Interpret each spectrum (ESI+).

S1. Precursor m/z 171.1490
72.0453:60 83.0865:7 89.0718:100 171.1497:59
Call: By mass alone: 89.0718 C3H9N2O+, 83.0865 C6H11+, 72.0453 C3H6NO+. No formula scored well. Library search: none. Observed at 2 s.

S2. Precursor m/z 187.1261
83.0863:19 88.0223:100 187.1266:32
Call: By mass alone: 83.0863 C6H11+. No formula scored well. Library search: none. Observed at 56 s.

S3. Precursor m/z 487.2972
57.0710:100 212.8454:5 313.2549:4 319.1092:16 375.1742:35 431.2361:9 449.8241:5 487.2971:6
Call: By mass alone: 57.0710 C4H9+. No formula scored well. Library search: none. Observed at 67 s.

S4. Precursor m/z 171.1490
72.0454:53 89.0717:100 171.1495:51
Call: By mass alone: 89.0717 C3H9N2O+, 72.0454 C3H6NO+. No formula scored well. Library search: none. Observed at 66 s.

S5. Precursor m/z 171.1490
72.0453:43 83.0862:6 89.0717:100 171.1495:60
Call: By mass alone: 89.0717 C3H9N2O+, 83.0862 C6H11+, 72.0453 C3H6NO+. No formula scored well. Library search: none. Observed at 44 s.

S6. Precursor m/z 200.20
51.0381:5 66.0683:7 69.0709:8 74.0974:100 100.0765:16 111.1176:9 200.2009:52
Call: By mass alone: 111.1176 C8H15+, 74.0974 C4H12N+, 69.0709 C5H9+. No formula scored well. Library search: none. Observed at 37 s.

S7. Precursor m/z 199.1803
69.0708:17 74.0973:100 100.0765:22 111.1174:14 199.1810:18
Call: By mass alone: 111.1174 C8H15+, 74.0973 C4H12N+, 69.0708 C5H9+. No formula scored well. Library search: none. Observed at 25 s.

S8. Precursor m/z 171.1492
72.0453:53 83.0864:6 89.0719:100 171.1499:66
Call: By mass alone: 89.0719 C3H9N2O+, 83.0864 C6H11+, 72.0453 C3H6NO+. No formula scored well. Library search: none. Observed at 23 s.

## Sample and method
Source: Geodermatophilaceae_bacterium
Instrument: Q Exactive
Preparation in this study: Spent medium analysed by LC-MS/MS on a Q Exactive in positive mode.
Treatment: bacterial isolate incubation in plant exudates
Material: spent medium
Strain: URHA0031
Method: Q Exactive, positive mode, LC-MS/MS
Data set: Avena isolates exudates uptake
Keywords: Avena, isolates, exudates, uptake
